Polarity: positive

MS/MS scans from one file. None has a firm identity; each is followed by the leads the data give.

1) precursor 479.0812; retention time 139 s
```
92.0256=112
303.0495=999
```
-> Composition C21H19O13+; not identified further. Class: Flavonoids.
Candidates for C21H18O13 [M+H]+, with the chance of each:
Quercetin-3-O-glucuronide, O=C(O)C1OC(Oc2c(-c3ccc(O)c(O)c3)oc3cc(O)cc(O)c3c2=O)C(O)C(O)C1O, p=0.16
Quercetin 7-glucuronide, O=C(O)C1OC(Oc2cc(O)c3c(=O)c(O)c(-c4ccc(O)c(O)c4)oc3c2)C(O)C(O)C1O, p=0.07
quercetin-3'-glucuronide, O=C(O)C1OC(Oc2cc(-c3oc4cc(O)cc(O)c4c(=O)c3O)ccc2O)C(O)C(O)C1O, p=0.05
Quercetin-4'-glucuronide, O=C(O)C1OC(Oc2ccc(-c3oc4cc(O)cc(O)c4c(=O)c3O)cc2O)C(O)C(O)C1O, p=0.04
other, p=0.68

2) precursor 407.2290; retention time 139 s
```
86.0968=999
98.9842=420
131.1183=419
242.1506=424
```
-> Ion formula probably C20H31N4O5+.
Candidates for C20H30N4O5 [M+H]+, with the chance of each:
Leu-Gln-Phe, CC(C)CC(N)C(=O)NC(CCC(N)=O)C(=O)NC(Cc1ccccc1)C(=O)O, p=0.14
Gln-Ile-Phe, CCC(C)C(NC(=O)C(N)CCC(N)=O)C(=O)NC(Cc1ccccc1)C(=O)O, p=0.04
other, p=0.82

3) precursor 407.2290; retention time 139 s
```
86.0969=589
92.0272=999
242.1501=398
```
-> Ion formula probably C20H31N4O5+. A better scan would help confirm this. Some main peaks are unassigned, so the spectrum may be mixed.

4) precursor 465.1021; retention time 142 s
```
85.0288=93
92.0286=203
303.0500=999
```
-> Composition C21H21O12+; not identified further.
Candidates, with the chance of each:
Hyperoside, O=c1c(OC2OC(CO)C(O)C(O)C2O)c(-c2ccc(O)c(O)c2)oc2cc(O)cc(O)c12 as [M+H]+, p=0.16
Delphinidin 3-galactoside, OCC1OC(Oc2cc3c(O)cc(O)cc3[o+]c2-c2cc(O)c(O)c(O)c2)C(O)C(O)C1O as [M]+, p=0.05
Isoquercitroside, O=c1c(OC2OC(C(O)CO)C(O)C2O)c(-c2ccc(O)c(O)c2)oc2cc(O)cc(O)c12 as [M+H]+, p=0.04
other, p=0.75

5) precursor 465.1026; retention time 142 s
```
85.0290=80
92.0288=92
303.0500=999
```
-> Composition C21H21O12+; not identified further.
Candidates, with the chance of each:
Hyperoside, O=c1c(OC2OC(CO)C(O)C(O)C2O)c(-c2ccc(O)c(O)c2)oc2cc(O)cc(O)c12 as [M+H]+, p=0.16
Delphinidin 3-galactoside, OCC1OC(Oc2cc3c(O)cc(O)cc3[o+]c2-c2cc(O)c(O)c(O)c2)C(O)C(O)C1O as [M]+, p=0.05
Isoquercitroside, O=c1c(OC2OC(C(O)CO)C(O)C2O)c(-c2ccc(O)c(O)c2)oc2cc(O)cc(O)c12 as [M+H]+, p=0.04
other, p=0.75

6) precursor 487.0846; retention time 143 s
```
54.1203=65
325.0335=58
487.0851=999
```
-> Composition C21H20NaO12+; not identified further. A better scan would help confirm this.

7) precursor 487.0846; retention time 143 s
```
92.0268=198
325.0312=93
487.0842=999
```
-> Composition C21H20NaO12+; not identified further. Another ion of the same compound would help confirm this.

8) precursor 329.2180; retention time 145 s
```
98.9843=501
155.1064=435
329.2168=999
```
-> Ion formula probably C15H29N4O4+. A better scan would help confirm this.

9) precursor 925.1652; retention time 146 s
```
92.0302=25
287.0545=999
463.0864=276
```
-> Ion formula probably C42H37O24+.

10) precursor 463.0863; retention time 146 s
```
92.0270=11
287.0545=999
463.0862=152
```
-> Ion formula probably C21H19O12+.
Candidates, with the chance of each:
Scutellarein-7-glucuronide, O=C(O)C1OC(Oc2cc3oc(-c4ccc(O)cc4)cc(=O)c3c(O)c2O)C(O)C(O)C1O as [M+H]+, p=0.16
O=C(O)C1OC(Oc2cc3c(O)cc(O)cc3[o+]c2-c2ccc(O)c(O)c2)C(O)C(O)C1O as [M]+, p=0.05
Luteolin 7-glucuronide, O=C(O)C1OC(Oc2cc(O)c3c(=O)cc(-c4ccc(O)c(O)c4)oc3c2)C(O)C(O)C1O as [M+H]+, p=0.04
O=C(O)C1OC(Oc2cc(O)c3c(=O)cc(-c4cccc(O)c4O)oc3c2)C(O)C(O)C1O as [M+H]+, p=0.04
O=C(O)C1OC(Oc2c(-c3ccc(O)c(O)c3)oc3cccc(O)c3c2=O)C(O)C(O)C1O as [M+H]+, p=0.03
other, p=0.68

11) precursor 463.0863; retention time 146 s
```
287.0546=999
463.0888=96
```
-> Ion formula probably C21H19O12+. Class: Flavonoids. A better scan would help confirm this.
Candidates, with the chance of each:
Scutellarein-7-glucuronide, O=C(O)C1OC(Oc2cc3oc(-c4ccc(O)cc4)cc(=O)c3c(O)c2O)C(O)C(O)C1O as [M+H]+, p=0.11
O=C(O)C1OC(Oc2cc3c(O)cc(O)cc3[o+]c2-c2ccc(O)c(O)c2)C(O)C(O)C1O as [M]+, p=0.04
Luteolin 7-glucuronide, O=C(O)C1OC(Oc2cc(O)c3c(=O)cc(-c4ccc(O)c(O)c4)oc3c2)C(O)C(O)C1O as [M+H]+, p=0.03
O=C(O)C1OC(Oc2cc(O)c3c(=O)cc(-c4cccc(O)c4O)oc3c2)C(O)C(O)C1O as [M+H]+, p=0.03
other, p=0.79

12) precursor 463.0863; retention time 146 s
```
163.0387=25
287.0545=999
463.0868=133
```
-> Ion formula probably C21H19O12+. A better scan would help confirm this.
Candidates, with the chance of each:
Scutellarein-7-glucuronide, O=C(O)C1OC(Oc2cc3oc(-c4ccc(O)cc4)cc(=O)c3c(O)c2O)C(O)C(O)C1O as [M+H]+, p=0.11
O=C(O)C1OC(Oc2cc3c(O)cc(O)cc3[o+]c2-c2ccc(O)c(O)c2)C(O)C(O)C1O as [M]+, p=0.04
Luteolin 7-glucuronide, O=C(O)C1OC(Oc2cc(O)c3c(=O)cc(-c4ccc(O)c(O)c4)oc3c2)C(O)C(O)C1O as [M+H]+, p=0.03
O=C(O)C1OC(Oc2cc(O)c3c(=O)cc(-c4cccc(O)c4O)oc3c2)C(O)C(O)C1O as [M+H]+, p=0.03
other, p=0.79

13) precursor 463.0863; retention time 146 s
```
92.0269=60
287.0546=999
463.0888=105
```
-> Ion formula probably C21H19O12+. Class: Flavonoids.
Candidates, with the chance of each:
Scutellarein-7-glucuronide, O=C(O)C1OC(Oc2cc3oc(-c4ccc(O)cc4)cc(=O)c3c(O)c2O)C(O)C(O)C1O as [M+H]+, p=0.16
O=C(O)C1OC(Oc2cc3c(O)cc(O)cc3[o+]c2-c2ccc(O)c(O)c2)C(O)C(O)C1O as [M]+, p=0.05
Luteolin 7-glucuronide, O=C(O)C1OC(Oc2cc(O)c3c(=O)cc(-c4ccc(O)c(O)c4)oc3c2)C(O)C(O)C1O as [M+H]+, p=0.04
O=C(O)C1OC(Oc2cc(O)c3c(=O)cc(-c4cccc(O)c4O)oc3c2)C(O)C(O)C1O as [M+H]+, p=0.04
O=C(O)C1OC(Oc2c(-c3ccc(O)c(O)c3)oc3cccc(O)c3c2=O)C(O)C(O)C1O as [M+H]+, p=0.03
other, p=0.68

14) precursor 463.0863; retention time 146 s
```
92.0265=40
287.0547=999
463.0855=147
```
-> Ion formula probably C21H19O12+. Class: Flavonoids.
Candidates, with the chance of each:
Scutellarein-7-glucuronide, O=C(O)C1OC(Oc2cc3oc(-c4ccc(O)cc4)cc(=O)c3c(O)c2O)C(O)C(O)C1O as [M+H]+, p=0.16
O=C(O)C1OC(Oc2cc3c(O)cc(O)cc3[o+]c2-c2ccc(O)c(O)c2)C(O)C(O)C1O as [M]+, p=0.05
Luteolin 7-glucuronide, O=C(O)C1OC(Oc2cc(O)c3c(=O)cc(-c4ccc(O)c(O)c4)oc3c2)C(O)C(O)C1O as [M+H]+, p=0.04
O=C(O)C1OC(Oc2cc(O)c3c(=O)cc(-c4cccc(O)c4O)oc3c2)C(O)C(O)C1O as [M+H]+, p=0.04
O=C(O)C1OC(Oc2c(-c3ccc(O)c(O)c3)oc3cccc(O)c3c2=O)C(O)C(O)C1O as [M+H]+, p=0.03
other, p=0.68

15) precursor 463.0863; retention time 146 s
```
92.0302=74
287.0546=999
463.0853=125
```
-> Ion formula probably C21H19O12+. Class: Flavonoids.
Candidates, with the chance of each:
Scutellarein-7-glucuronide, O=C(O)C1OC(Oc2cc3oc(-c4ccc(O)cc4)cc(=O)c3c(O)c2O)C(O)C(O)C1O as [M+H]+, p=0.16
O=C(O)C1OC(Oc2cc3c(O)cc(O)cc3[o+]c2-c2ccc(O)c(O)c2)C(O)C(O)C1O as [M]+, p=0.05
Luteolin 7-glucuronide, O=C(O)C1OC(Oc2cc(O)c3c(=O)cc(-c4ccc(O)c(O)c4)oc3c2)C(O)C(O)C1O as [M+H]+, p=0.04
O=C(O)C1OC(Oc2cc(O)c3c(=O)cc(-c4cccc(O)c4O)oc3c2)C(O)C(O)C1O as [M+H]+, p=0.04
O=C(O)C1OC(Oc2c(-c3ccc(O)c(O)c3)oc3cccc(O)c3c2=O)C(O)C(O)C1O as [M+H]+, p=0.03
other, p=0.68

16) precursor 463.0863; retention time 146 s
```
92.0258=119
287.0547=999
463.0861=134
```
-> Ion formula probably C21H19O12+.
Candidates, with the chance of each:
Scutellarein-7-glucuronide, O=C(O)C1OC(Oc2cc3oc(-c4ccc(O)cc4)cc(=O)c3c(O)c2O)C(O)C(O)C1O as [M+H]+, p=0.16
O=C(O)C1OC(Oc2cc3c(O)cc(O)cc3[o+]c2-c2ccc(O)c(O)c2)C(O)C(O)C1O as [M]+, p=0.05
Luteolin 7-glucuronide, O=C(O)C1OC(Oc2cc(O)c3c(=O)cc(-c4ccc(O)c(O)c4)oc3c2)C(O)C(O)C1O as [M+H]+, p=0.04
O=C(O)C1OC(Oc2cc(O)c3c(=O)cc(-c4cccc(O)c4O)oc3c2)C(O)C(O)C1O as [M+H]+, p=0.04
O=C(O)C1OC(Oc2c(-c3ccc(O)c(O)c3)oc3cccc(O)c3c2=O)C(O)C(O)C1O as [M+H]+, p=0.03
other, p=0.68

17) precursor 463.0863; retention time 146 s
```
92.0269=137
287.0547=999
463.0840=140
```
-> Ion formula probably C21H19O12+.
Candidates, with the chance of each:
Scutellarein-7-glucuronide, O=C(O)C1OC(Oc2cc3oc(-c4ccc(O)cc4)cc(=O)c3c(O)c2O)C(O)C(O)C1O as [M+H]+, p=0.16
O=C(O)C1OC(Oc2cc3c(O)cc(O)cc3[o+]c2-c2ccc(O)c(O)c2)C(O)C(O)C1O as [M]+, p=0.05
Luteolin 7-glucuronide, O=C(O)C1OC(Oc2cc(O)c3c(=O)cc(-c4ccc(O)c(O)c4)oc3c2)C(O)C(O)C1O as [M+H]+, p=0.04
O=C(O)C1OC(Oc2cc(O)c3c(=O)cc(-c4cccc(O)c4O)oc3c2)C(O)C(O)C1O as [M+H]+, p=0.04
O=C(O)C1OC(Oc2c(-c3ccc(O)c(O)c3)oc3cccc(O)c3c2=O)C(O)C(O)C1O as [M+H]+, p=0.03
other, p=0.68

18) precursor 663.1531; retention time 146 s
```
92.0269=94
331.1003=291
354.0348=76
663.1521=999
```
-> C28H32NaO17+; most likely C28H32O17 as [M+Na]+. No structure assigned.
Candidates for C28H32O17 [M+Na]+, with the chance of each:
COc1c(O)cc(-c2oc3cc(O)cc(O)c3c(=O)c2OC2OC(COC3OC(C)C(O)C(O)C3O)C(O)C(O)C2O)cc1O, p=0.37
COc1c(O)cc2oc(-c3ccc(O)c(O)c3)c(OC3OC(CO)C(O)C(O)C3OC3OC(C)C(O)C(O)C3O)c(=O)c2c1O, p=0.07
COc1cc2oc(-c3ccc(O)c(O)c3)c(OC3OC(CO)C(O)C(O)C3OC3OC(C)C(O)C(O)C3O)c(=O)c2c(O)c1O, p=0.06
COc1cc(-c2oc3cc(O)cc(O)c3c(=O)c2OC2OC(CO)C(O)C(O)C2OC2OC(C)C(O)C(O)C2O)cc(O)c1O, p=0.04
other, p=0.46

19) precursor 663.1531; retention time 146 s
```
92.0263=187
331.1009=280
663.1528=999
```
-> Ion formula probably C28H32NaO17+.
Candidates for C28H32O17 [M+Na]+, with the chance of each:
Patuletin 3-O-robinobioside, COc1c(O)cc2oc(-c3ccc(O)c(O)c3)c(OC3OC(COC4OC(C)C(O)C(O)C4O)C(O)C(O)C3O)c(=O)c2c1O, p=0.08
COc1c(O)cc(-c2oc3cc(O)cc(O)c3c(=O)c2OC2OC(COC3OC(C)C(O)C(O)C3O)C(O)C(O)C2O)cc1O, p=0.06
COc1c(O)cc(O)c2c(=O)c(OC3OC(COC4OC(C)C(O)C(O)C4O)C(O)C(O)C3O)c(-c3ccc(O)c(O)c3)oc12, p=0.04
Haploside F, COc1cc(-c2oc3c(O)c(OC4OC(CO)C(O)C(O)C4OC4OC(C)C(O)C(O)C4O)cc(O)c3c(=O)c2O)ccc1O, p=0.04
other, p=0.78

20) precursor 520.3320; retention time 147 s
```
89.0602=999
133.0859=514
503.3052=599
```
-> C22H46O12, seen as [M+NH4]+; assigned to undecaethylene glycol, OCCOCCOCCOCCOCCOCCOCCOCCOCCOCCOCCO.
Candidates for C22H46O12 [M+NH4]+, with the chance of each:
undecaethylene glycol, OCCOCCOCCOCCOCCOCCOCCOCCOCCOCCOCCO, p=0.93
other, p=0.07

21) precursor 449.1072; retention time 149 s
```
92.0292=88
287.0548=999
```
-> Composition C21H21O11+; not identified further.

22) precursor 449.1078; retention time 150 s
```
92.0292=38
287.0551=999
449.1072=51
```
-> Composition C21H21O11+; not identified further.

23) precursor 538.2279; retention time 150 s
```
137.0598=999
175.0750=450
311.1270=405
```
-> [M+NH4]+ of C26H32O11; a weak lead is Dehydrodiconiferyl alcohol 4-O-beta-D-glucopyranoside, COc1cc(C2Oc3c(OC)cc(C=CCO)cc3C2CO)ccc1OC1OC(CO)C(O)C(O)C1O or something close to it.
Candidates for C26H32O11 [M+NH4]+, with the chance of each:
Dehydrodiconiferyl alcohol 4-O-beta-D-glucopyranoside, COc1cc(C2Oc3c(OC)cc(C=CCO)cc3C2CO)ccc1OC1OC(CO)C(O)C(O)C1O, p=0.60
Symplocosin, COc1cc(C2OCC3C(c4ccc(OC5OC(CO)C(O)C(O)C5O)c(OC)c4)OCC23)ccc1O, p=0.19
COc1cc(C2OCC3C(c4ccc(OC5C(O)OC(CO)C(O)C5O)c(OC)c4)OCC23)ccc1O, p=0.05
other, p=0.16

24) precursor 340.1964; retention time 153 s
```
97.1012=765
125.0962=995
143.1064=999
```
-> C14H30NO8+; most likely C14H26O8 as [M+NH4]+. No structure assigned.

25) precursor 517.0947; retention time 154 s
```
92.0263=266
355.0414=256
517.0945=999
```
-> Composition C22H22NaO13+; not identified further. Another ion of the same compound would help confirm this.

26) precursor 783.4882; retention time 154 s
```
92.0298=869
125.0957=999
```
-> Ion formula probably C42H71O13+.

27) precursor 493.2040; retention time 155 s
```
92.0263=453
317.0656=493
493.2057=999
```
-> Composition C23H34NaO10+; not identified further. Another ion of the same compound would help confirm this.

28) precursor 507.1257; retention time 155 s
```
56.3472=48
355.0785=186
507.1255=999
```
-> C25H24NaO10+; most likely C25H24O10 as [M+Na]+. No structure assigned. Another ion of the same compound would help confirm this.

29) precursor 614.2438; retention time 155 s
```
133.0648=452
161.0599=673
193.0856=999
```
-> C28H40NO14+; most likely C28H36O14 as [M+NH4]+. No structure assigned.
